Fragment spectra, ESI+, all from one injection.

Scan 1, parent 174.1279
Tall (over 30%): 174.1279 [precursor]
Medium (10 to 30%): 57.0706 [C4H9+]; 89.9643; 132.0809 [C9H10N+ (C3H6 lost)]
Short (up to 10%): 72.9379; 73.9694; 85.0430; 88.0218; 89.9409; 90.9478; 114.0541; 117.9587; 118.0653 [C8H8N+ (C4H8 lost)]; 118.9675; 125.9620; 135.9692; 144.0814 [C10H10N+ (C2H6 lost)]; 145.0886 [C10H11N+•]; 146.0602; 157.1004; 158.0970 [C11H12N+ (CH4 lost)]; 159.1044 [C11H13N+•]
ID: [M+H]+ of C12H15N; best candidate, uncertain: 2,2,4-Trimethyl-1,2-dihydroquinoline, CC1=CC(C)(C)Nc2ccccc21. Observed at 1.3 min.
Structure candidates for C12H15N [M+H]+, most likely first: 2,2,4-Trimethyl-1,2-dihydroquinoline, CC1=CC(C)(C)Nc2ccccc21, p=0.64; 3-tert-butyl-1H-indole, CC(C)(C)c1c[nH]c2ccccc12, p=0.06; 2-tert-butyl-3H-indole, CC(C)(C)C1=Nc2ccccc2C1, p=0.04; not listed, p=0.26

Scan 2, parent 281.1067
Tall (over 30%): 122.0715 [C6H8N3+]; 123.0793 [C6H9N3+•]; 266.9991; 281.1065 [precursor]
Medium (10 to 30%): 73.0474; 81.0453 [C4H5N2+]; 91.0579 [C4H11S+]; 165.0772 [C7H9N4O+]
Short (up to 10%): 70.0658; 212.0745; 225.0434; 227.9232; 245.9333; 265.0194
ID: Ion formula probably C12H17N4O2S+. Observed at 1.3 min.
Structure candidates for C12H16N4O2S [M+H]+, most likely first: Cc1ncc(Cn2c(C)c(CCO)sc2=O)c(N)n1, p=0.44; not listed, p=0.56

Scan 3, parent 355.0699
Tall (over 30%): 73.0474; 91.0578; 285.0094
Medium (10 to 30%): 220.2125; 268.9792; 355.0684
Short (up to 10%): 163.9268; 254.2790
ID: Reads as siloxane background ion. Observed at 1.4 min.

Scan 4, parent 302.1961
Tall (over 30%): 102.0917 [C5H12NO+]
Medium (10 to 30%): 123.1170 [C9H15+]; 302.1959 [precursor]
Short (up to 10%): 62.0607 [C2H8NO+]; 81.0704 [C6H9+]; 84.0813; 128.1071
ID: [M+H]+ of C15H27NO5; best candidate, uncertain: CC1(C)CC(OC(=O)CCC(=O)O)CC(C)(C)N1CCO. Observed at 1.5 min.
Structure candidates for C15H27NO5 [M+H]+, most likely first: CC1(C)CC(OC(=O)CCC(=O)O)CC(C)(C)N1CCO, p=0.65; CC1(C)CC(O)CC(C)(C)N1CCOC(=O)CCC(=O)O, p=0.05; CCON1C(C)(C)CC(OC(=O)CCC(=O)O)CC1(C)C, p=0.04; CC(O)N1C(C)(C)CC(OC(=O)CCC(=O)O)CC1(C)C, p=0.03; not listed, p=0.23

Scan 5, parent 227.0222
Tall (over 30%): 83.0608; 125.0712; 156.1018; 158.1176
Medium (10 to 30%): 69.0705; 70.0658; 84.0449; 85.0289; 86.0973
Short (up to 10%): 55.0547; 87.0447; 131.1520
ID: Reads as inorganic or metal-containing ion. A better scan would help confirm this. Observed at 1.5 min.

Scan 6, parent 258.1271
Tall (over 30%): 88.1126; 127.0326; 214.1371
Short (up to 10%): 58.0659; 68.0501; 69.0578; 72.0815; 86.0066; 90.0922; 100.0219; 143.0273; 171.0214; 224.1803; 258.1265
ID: Losses from the precursor: CO2 to 214.1371. By mass alone: 88.1126 C5H14N+. No confident formula. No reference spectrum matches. Observed at 1.5 min.

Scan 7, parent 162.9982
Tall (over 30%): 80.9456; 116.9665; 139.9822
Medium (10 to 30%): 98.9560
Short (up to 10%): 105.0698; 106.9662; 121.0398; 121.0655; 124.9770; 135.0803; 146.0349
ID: Reads as inorganic or metal-containing ion. Observed at 1.5 min.

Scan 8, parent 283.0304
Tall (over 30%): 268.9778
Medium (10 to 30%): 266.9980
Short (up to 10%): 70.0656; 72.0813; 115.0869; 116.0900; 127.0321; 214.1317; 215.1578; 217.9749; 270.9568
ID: Reads as inorganic or metal-containing ion. Observed at 1.5 min.

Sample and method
Sample origin: Desmonostoc sp. PCC 7906
Instrument: Q Exactive HF
Preparation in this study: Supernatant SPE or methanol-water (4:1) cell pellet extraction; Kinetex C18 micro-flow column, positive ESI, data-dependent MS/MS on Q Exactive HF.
Sample: extract: solid-phase extraction of supernatant; material: culture supernatant (SPE); method: C18 reverse phase, positive ESI, Q Exactive HF
Study: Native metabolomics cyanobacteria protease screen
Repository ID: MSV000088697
